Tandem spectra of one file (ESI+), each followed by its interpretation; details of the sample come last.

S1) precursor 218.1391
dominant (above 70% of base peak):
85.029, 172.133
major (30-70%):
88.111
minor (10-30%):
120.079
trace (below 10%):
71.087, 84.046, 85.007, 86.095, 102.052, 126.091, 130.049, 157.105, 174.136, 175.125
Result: Neutral losses: CH2O2 to 172.133. Low-mass fragments fit 172.133 C9H18NO2+, 85.029 C4H5O2+. Observed at 3.3 min.

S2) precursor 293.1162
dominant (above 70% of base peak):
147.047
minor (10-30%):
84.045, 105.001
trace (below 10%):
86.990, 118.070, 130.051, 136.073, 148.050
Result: Likely CCCSCC(NC(=O)CCC(N)C(=O)O)C(=O)O (C11H20N2O5S, [M+H]+). Likely class: Carboxylic acids and derivatives. Confidence 0.74. Observed at 1.2 min.
Chance of each structure for C11H20N2O5S [M+H]+: CCCSCC(NC(=O)CCC(N)C(=O)O)C(=O)O (0.74); not listed (0.26)

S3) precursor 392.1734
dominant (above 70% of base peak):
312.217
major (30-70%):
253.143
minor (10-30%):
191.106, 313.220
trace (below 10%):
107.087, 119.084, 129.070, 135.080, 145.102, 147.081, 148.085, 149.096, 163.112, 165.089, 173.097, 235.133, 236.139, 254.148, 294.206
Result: Neutral losses: SO3 to 312.217. Low-mass fragments fit 149.096 C10H13O+. Observed at 2.5 min.

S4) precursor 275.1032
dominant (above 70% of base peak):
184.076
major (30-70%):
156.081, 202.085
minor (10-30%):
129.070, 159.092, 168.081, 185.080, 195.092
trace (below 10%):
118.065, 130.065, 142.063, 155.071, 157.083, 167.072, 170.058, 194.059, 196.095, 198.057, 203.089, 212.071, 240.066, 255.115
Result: Low-mass fragments fit 168.081 C12H10N+, 159.092 C10H11N2+, 156.081 C11H10N+, 130.065 C9H8N+, 129.070 C10H9+. Tentative formulas, best first: C14H15N2O4+ (score 0.88, explains 79%). If right, neutral C14H14N2O4, [M+H]+. Observed at 3.1 min.

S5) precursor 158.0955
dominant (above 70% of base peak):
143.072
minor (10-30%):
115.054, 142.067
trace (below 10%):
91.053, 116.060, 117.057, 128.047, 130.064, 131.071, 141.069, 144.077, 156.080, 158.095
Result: Low-mass fragments fit 141.069 C11H9+, 130.064 C9H8N+, 115.054 C9H7+. Observed at 1.9 min.

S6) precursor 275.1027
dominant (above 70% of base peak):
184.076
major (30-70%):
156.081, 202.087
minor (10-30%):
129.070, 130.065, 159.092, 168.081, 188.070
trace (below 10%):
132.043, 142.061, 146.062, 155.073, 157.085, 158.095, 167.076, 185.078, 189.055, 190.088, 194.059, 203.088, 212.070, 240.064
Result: Low-mass fragments fit 159.092 C10H11N2+, 156.081 C11H10N+, 130.065 C9H8N+, 129.070 C10H9+. Tentative formulas, best first: C14H15N2O4+ (score 0.83, explains 69%). If right, neutral C14H14N2O4, [M+H]+. Observed at 1.6 min.

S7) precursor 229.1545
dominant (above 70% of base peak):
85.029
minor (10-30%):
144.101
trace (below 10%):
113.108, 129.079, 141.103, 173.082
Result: Ion C11H21N2O3+, likely [M+H]+ of C11H20N2O3; structure open. This scan alone may not settle the call. Confidence 0.74. Observed at 0.7 min.

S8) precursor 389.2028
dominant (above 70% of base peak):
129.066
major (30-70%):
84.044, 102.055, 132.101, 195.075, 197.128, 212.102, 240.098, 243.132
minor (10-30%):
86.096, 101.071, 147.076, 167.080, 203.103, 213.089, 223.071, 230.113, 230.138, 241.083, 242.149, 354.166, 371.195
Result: Neutral losses: H2O + NH3 to 354.166. Tentatively Glu-Gln-Leu, CC(C)CC(NC(=O)C(CCC(N)=O)NC(=O)C(N)CCC(=O)O)C(=O)O or a related isomer (C16H28N4O7, [M+H]+). Likely class: Carboxylic acids and derivatives. Confidence 0.51. Observed at 1.0 min.
Chance of each structure for C16H28N4O7 [M+H]+: Glu-Gln-Leu, CC(C)CC(NC(=O)C(CCC(N)=O)NC(=O)C(N)CCC(=O)O)C(=O)O (0.24); Glu-Gln-Ile, CCC(C)C(NC(=O)C(CCC(N)=O)NC(=O)C(N)CCC(=O)O)C(=O)O (0.06); Gln-Glu-Leu, CC(C)CC(NC(=O)C(CCC(=O)O)NC(=O)C(N)CCC(N)=O)C(=O)O (0.03); not listed (0.67)

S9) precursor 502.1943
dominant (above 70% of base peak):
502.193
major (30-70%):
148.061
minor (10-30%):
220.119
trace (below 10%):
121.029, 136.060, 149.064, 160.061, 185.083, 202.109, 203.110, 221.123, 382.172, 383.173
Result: Tentative composition C23H28N5O8+. Confidence 0.51. Observed at 2.7 min.

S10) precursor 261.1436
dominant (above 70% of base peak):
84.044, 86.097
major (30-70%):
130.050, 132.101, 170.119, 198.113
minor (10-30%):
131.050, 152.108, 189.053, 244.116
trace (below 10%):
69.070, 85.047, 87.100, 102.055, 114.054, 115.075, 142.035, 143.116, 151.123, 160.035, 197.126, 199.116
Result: Neutral losses: NH3 to 244.116, C5H7NO3 to 132.101. Ion C11H21N2O5+, likely [M+H]+ of C11H20N2O5; structure open. Likely class: Carboxylic acids and derivatives. This scan alone may not settle the call. Confidence 0.82. Observed at 1.0 min.
Chance of each structure for C11H20N2O5 [M+H]+: gamma-Glutamylleucine, CC(C)CC(NC(=O)CCC(N)C(=O)O)C(=O)O (0.08); gamma-Glu-Ile, CCC(C)C(NC(=O)CCC(N)C(=O)O)C(=O)O (0.05); not listed (0.87)

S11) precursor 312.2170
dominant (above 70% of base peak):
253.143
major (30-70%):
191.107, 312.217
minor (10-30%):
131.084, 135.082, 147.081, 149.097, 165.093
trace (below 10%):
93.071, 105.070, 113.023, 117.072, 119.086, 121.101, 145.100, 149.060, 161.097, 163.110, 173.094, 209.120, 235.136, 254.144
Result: Neutral losses: C3H9N to 253.143. Low-mass fragments fit 121.101 C9H13+, 119.086 C9H11+, 113.023 C5H5O3+, 105.070 C8H9+. Tentative formulas, best first: C17H30NO4+ (score 0.57, explains 42%). Observed at 1.9 min.

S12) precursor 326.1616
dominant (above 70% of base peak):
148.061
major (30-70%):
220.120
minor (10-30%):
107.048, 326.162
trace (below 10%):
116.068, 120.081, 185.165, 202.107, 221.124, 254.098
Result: Low-mass fragments fit 148.061 C5H10NO4+, 120.081 C8H10N+. Observed at 2.4 min.

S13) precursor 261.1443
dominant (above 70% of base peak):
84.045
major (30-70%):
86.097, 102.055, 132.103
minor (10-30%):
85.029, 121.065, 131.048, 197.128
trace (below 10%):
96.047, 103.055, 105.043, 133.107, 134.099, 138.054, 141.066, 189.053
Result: Neutral losses: CH2O2 + H2O to 197.128. Ion C11H21N2O5+, likely [M+H]+ of C11H20N2O5; structure open. Likely class: Carboxylic acids and derivatives. This scan alone may not settle the call. Confidence 0.76. Observed at 0.7 min.
Chance of each structure for C11H20N2O5 [M+H]+: Glu-Leu, CC(C)CC(NC(=O)C(N)CCC(=O)O)C(=O)O (0.07); gamma-Glu-Ile, CCC(C)C(NC(=O)CCC(N)C(=O)O)C(=O)O (0.03); not listed (0.90)

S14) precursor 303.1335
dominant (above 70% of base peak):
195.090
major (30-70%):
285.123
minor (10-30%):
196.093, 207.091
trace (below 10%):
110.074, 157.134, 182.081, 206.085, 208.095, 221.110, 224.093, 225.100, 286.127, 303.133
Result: Neutral losses: H2O to 285.123. Ion formula C16H19N2O4+; adduct and structure open. This scan alone may not settle the call. Observed at 2.3 min.

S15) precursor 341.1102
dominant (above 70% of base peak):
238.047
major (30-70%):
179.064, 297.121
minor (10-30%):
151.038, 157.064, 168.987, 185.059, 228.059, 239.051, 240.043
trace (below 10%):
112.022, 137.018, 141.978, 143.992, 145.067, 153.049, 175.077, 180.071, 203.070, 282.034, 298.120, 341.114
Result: Neutral losses: CO2 to 297.121. Tentative formulas, best first: C14H21N4O2S2+ (score 0.12, explains 72%). Observed at 3.0 min.

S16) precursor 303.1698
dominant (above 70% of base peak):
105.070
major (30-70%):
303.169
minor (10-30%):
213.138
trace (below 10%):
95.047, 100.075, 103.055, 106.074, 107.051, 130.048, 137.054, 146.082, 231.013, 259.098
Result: Tentative composition C17H23N2O3+. Confidence 0.64. Observed at 1.2 min.

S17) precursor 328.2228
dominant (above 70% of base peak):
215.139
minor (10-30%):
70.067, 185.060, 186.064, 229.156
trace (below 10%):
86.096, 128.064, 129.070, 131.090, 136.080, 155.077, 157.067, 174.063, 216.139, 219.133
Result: Tentatively Ile-Pro-Val, CCC(C)C(N)C(=O)N1CCCC1C(=O)NC(C(=O)O)C(C)C or a related isomer (C16H29N3O4, [M+H]+). This scan alone may not settle the call. Confidence 0.52. Observed at 3.0 min.
Chance of each structure for C16H29N3O4 [M+H]+: Leu-Pro-Val, CC(C)CC(N)C(=O)N1CCCC1C(=O)NC(C(=O)O)C(C)C (0.25); Ile-Pro-Val, CCC(C)C(N)C(=O)N1CCCC1C(=O)NC(C(=O)O)C(C)C (0.20); not listed (0.55)

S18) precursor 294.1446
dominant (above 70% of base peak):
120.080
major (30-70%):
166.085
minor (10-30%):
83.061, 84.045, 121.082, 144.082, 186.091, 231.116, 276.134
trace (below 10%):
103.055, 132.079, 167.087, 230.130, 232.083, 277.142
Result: Neutral losses: H2O to 276.134. [M+H]+ of C14H19N3O4; probably Gln-Phe, NC(=O)CCC(N)C(=O)NC(Cc1ccccc1)C(=O)O or a near isomer. Likely class: Carboxylic acids and derivatives. Confidence 0.75. Observed at 0.9 min.
Chance of each structure for C14H19N3O4 [M+H]+: Gln-Phe, NC(=O)CCC(N)C(=O)NC(Cc1ccccc1)C(=O)O (0.75); not listed (0.25)

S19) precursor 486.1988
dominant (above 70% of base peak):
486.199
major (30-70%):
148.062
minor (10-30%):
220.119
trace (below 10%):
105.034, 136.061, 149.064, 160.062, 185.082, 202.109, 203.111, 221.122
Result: Tentative composition C23H28N5O7+. Confidence 0.90. Observed at 3.3 min.

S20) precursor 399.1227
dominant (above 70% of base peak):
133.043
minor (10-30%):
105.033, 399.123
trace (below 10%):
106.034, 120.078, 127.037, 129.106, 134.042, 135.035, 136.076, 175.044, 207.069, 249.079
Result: Tentative formulas, best first: C17H23N2O7S+ (score 0.10, explains 74%). Observed at 3.1 min.

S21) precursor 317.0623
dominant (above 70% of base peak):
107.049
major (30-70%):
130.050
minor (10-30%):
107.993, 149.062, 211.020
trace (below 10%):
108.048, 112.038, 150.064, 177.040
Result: Low-mass fragments fit 130.050 C5H8NO3+, 107.049 C7H7O+. Tentative formulas, best first: C11H13N2O9+ (score 0.24, explains 76%). Observed at 2.4 min.

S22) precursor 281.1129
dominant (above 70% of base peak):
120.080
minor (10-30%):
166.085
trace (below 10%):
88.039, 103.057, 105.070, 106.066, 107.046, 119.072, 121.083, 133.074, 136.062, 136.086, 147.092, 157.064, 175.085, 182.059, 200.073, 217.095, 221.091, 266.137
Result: Tentatively beta-aspartyl-phenylalanine, NC(CC(=O)NC(Cc1ccccc1)C(=O)O)C(=O)O (C13H16N2O5, [M+H]+). Confidence 0.50. Observed at 1.0 min.
Chance of each structure for C13H16N2O5 [M+H]+: beta-aspartyl-phenylalanine, NC(CC(=O)NC(Cc1ccccc1)C(=O)O)C(=O)O (0.50); Asp-Phe, NC(CC(=O)O)C(=O)NC(Cc1ccccc1)C(=O)O (0.06); not listed (0.44)

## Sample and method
Source given for the study: food metagenome
Acquired on: maXis
Sample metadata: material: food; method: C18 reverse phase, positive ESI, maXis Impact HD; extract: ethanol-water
Project: GFOP - Food - Plate1-26;28
Tags: Food, Global FoodOmics, GFOP, Beverage
